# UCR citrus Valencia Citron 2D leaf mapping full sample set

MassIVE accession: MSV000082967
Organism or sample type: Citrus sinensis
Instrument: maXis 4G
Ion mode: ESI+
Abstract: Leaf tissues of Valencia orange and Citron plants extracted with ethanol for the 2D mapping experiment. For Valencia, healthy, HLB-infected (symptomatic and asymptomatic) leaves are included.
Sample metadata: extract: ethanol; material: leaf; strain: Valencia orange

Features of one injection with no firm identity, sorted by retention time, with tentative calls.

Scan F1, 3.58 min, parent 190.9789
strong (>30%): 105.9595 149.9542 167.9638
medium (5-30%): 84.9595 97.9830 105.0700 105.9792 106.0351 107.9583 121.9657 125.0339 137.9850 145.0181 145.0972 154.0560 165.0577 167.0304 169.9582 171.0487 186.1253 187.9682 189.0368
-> Reads as inorganic or metal-containing ion. A better scan would help confirm this. Estimated probability 0.76.

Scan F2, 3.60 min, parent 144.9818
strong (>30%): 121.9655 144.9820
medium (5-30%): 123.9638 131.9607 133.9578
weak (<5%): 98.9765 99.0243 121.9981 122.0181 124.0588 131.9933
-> Reads as inorganic or metal-containing ion. Estimated probability 0.80.

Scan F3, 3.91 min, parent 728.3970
strong (>30%): 728.3981 [precursor]
medium (5-30%): 242.1139 377.1701 474.2334 502.2409 518.2650 587.3104 615.3121 700.3939
weak (<5%): 136.0798 138.1293 197.0962 [C14H13O+] 224.1069 [C15H14NO+] 282.1629 308.1234 339.1597 388.8299 475.2352 534.2961 [C31H40N3O5+ (loss of C5H14N4O4)] 588.3182 616.3037 701.3897 [C35H53N6O9+ (loss of HCN)]
-> Best ion formula, uncertain: C36H54N7O9+. Estimated probability 0.63.
Ranked candidates for C36H53N7O9 [M+H]+: 30% Citrusin III, CC(C)CC1NC(=O)C2CCCN2C(=O)C(CO)NC(=O)CNC(=O)C(Cc2ccc(O)cc2)NC(=O)C2CCCN2C(=O)C(CC(C)C)NC1=O; 12% CC(C)CC1NC(=O)C(Cc2ccc(O)cc2)NC(=O)CNC(=O)C(CO)NC(=O)C2CCCN2C(=O)C2CCCN2C(=O)C(CC(C)C)NC1=O; 58% none of these

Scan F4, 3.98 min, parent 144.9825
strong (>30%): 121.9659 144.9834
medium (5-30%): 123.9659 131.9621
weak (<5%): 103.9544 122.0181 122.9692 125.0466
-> Reads as inorganic or metal-containing ion. Estimated probability 0.80.

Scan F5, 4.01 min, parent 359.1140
strong (>30%): 359.1124 [precursor]
medium (5-30%): 298.0830 326.0796 327.0814 344.0887
weak (<5%): 149.0624 163.0712 165.0186 [C8H5O4+ (loss of C11H14O3)] 183.0706 187.0734 [C12H11O2+ (loss of C7H8O5)] 199.0876 205.0118 236.0470 239.0722 263.1773 270.0890 295.9797 297.0568 309.0605 314.8939 322.6579 332.1555
-> Likely formula C19H18O7 ([M+H]+, ion C19H19O7+). Class: Flavonoids. Estimated probability 0.80.

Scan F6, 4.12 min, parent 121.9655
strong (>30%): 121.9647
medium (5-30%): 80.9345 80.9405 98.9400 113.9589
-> Reads as inorganic or metal-containing ion. Estimated probability 0.80.

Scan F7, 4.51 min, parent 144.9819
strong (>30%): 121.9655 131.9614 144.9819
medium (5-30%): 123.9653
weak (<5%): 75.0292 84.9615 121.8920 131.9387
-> Reads as inorganic or metal-containing ion. Estimated probability 0.80.

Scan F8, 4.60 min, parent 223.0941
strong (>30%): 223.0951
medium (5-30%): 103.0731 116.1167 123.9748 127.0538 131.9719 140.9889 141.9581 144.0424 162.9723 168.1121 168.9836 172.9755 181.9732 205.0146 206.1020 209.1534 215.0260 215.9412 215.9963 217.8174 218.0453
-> The ion is C10H16NaO4+. This ion alone may not settle the call.
